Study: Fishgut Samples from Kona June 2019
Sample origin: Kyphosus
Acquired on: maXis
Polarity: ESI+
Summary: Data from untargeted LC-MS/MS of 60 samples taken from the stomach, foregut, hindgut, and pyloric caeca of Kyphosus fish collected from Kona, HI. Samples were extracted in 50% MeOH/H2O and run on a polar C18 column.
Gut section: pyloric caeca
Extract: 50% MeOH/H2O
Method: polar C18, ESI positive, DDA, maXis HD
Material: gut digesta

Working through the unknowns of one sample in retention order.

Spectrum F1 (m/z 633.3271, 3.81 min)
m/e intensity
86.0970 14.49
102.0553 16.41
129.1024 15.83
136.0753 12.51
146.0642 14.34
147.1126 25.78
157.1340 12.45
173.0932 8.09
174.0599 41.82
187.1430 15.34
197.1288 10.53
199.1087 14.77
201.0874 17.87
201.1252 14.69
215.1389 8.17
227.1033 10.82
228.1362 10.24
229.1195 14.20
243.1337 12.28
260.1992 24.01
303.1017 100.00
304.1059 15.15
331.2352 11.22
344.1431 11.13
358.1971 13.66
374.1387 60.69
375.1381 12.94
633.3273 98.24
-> Likely formula C27H48N6O9S ([M+H]+, ion C27H49N6O9S+).
Peaks: 86.0970 = C5H12N+ | 102.0553 = C4H8NO2+ | 146.0642 = C6H12NOS+ | 147.1126 = C6H15N2O2+ | 157.1340 = C8H17N2O+ | 173.0932 = C7H13N2O3+ | 174.0599 = C7H12NO2S+ | 197.1288 = C10H17N2O2+ | 199.1087 = C9H15N2O3+ | 201.0874 = C8H13N2O4+ | 201.1252 = C9H17N2O3+ | 227.1033 = C10H15N2O4+ | 228.1362 = C10H18N3O3+ | 260.1992 = C12H26N3O3+ | 331.2352 = C15H31N4O4+ | 633.3273 = precursor

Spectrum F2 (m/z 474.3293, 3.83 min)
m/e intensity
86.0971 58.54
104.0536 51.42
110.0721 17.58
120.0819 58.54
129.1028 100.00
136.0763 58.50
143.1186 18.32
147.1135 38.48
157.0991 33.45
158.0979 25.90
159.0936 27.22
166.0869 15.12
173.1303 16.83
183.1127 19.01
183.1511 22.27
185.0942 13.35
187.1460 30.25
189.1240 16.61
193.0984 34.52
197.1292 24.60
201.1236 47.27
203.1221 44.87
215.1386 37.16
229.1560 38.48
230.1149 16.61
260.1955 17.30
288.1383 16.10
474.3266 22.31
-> By mass alone: 158.0979 C11H12N+, 86.0971 C5H12N+. Possible markers: 86.0971 (leucine or isoleucine immonium).

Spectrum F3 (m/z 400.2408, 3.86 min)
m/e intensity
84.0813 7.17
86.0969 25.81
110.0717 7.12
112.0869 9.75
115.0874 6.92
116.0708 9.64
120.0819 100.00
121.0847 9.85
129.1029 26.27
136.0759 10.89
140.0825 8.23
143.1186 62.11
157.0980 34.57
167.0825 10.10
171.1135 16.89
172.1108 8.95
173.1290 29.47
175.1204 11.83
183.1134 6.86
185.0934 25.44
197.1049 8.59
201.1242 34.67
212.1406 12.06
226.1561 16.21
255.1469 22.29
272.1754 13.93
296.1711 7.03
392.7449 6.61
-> By mass alone: 116.0708 C5H10NO2+, 115.0874 C5H11N2O+, 86.0969 C5H12N+, 84.0813 C5H10N+. Possible markers: 86.0969 (leucine or isoleucine immonium).

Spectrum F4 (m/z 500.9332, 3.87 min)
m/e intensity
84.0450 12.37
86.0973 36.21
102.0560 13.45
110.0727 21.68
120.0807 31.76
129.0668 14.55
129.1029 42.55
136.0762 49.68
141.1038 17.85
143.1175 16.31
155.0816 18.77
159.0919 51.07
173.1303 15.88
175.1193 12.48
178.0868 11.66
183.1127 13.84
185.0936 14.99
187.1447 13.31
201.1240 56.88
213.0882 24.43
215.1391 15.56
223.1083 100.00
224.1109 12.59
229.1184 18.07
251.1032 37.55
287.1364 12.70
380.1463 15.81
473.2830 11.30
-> By mass alone: 159.0919 C10H11N2+, 141.1038 C7H13N2O+, 102.0560 C4H8NO2+, 86.0973 C5H12N+, 84.0450 C4H6NO+. Possible markers: 159.0919 (tryptophan immonium), 86.0973 (leucine or isoleucine immonium).

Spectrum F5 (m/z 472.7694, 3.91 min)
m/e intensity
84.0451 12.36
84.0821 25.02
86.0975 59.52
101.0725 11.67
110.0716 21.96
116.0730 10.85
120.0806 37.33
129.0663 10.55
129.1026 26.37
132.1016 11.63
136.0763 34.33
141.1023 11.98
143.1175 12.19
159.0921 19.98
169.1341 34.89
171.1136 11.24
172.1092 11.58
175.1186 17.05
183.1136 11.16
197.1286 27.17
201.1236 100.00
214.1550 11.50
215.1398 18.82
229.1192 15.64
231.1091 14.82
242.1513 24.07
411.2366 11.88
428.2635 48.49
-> By mass alone: 159.0921 C10H11N2+, 129.0663 C5H9N2O2+, 101.0725 C4H9N2O+, 86.0975 C5H12N+, 84.0821 C5H10N+, 84.0451 C4H6NO+. Possible markers: 159.0921 (tryptophan immonium), 86.0975 (leucine or isoleucine immonium), 84.0821 (lysine or pipecolate immonium).

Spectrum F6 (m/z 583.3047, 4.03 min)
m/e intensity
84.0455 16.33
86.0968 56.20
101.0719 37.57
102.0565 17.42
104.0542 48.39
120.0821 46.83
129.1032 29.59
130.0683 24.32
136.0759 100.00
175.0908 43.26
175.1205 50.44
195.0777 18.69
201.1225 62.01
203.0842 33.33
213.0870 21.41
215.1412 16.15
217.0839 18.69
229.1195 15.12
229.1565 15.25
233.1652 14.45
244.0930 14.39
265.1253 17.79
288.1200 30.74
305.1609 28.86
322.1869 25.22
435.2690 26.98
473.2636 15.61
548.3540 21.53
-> By mass alone: 102.0565 C4H8NO2+, 101.0719 C4H9N2O+, 86.0968 C5H12N+, 84.0455 C4H6NO+. Possible markers: 86.0968 (leucine or isoleucine immonium), 84.0455 (glutamate or glutamine fragment).

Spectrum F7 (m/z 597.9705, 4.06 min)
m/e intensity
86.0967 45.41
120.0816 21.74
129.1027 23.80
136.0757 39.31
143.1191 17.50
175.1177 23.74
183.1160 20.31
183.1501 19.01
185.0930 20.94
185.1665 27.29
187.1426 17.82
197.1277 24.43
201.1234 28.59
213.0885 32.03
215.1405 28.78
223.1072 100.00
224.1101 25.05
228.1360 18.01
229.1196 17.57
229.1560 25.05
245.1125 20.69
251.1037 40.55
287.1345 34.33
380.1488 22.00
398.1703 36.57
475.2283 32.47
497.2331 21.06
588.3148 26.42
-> By mass alone: 86.0967 C5H12N+. Possible markers: 86.0967 (leucine or isoleucine immonium).

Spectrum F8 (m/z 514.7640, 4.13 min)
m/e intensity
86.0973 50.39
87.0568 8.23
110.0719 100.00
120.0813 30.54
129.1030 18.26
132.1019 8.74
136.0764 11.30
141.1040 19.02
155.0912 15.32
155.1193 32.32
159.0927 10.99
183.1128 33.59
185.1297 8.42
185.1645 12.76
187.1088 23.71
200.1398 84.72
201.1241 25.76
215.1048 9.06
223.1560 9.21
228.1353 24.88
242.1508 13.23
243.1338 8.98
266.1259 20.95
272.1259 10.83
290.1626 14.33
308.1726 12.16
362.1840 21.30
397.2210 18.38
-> By mass alone: 155.1193 C8H15N2O+, 141.1040 C7H13N2O+, 87.0568 C3H7N2O+, 86.0973 C5H12N+. Possible markers: 86.0973 (leucine or isoleucine immonium).
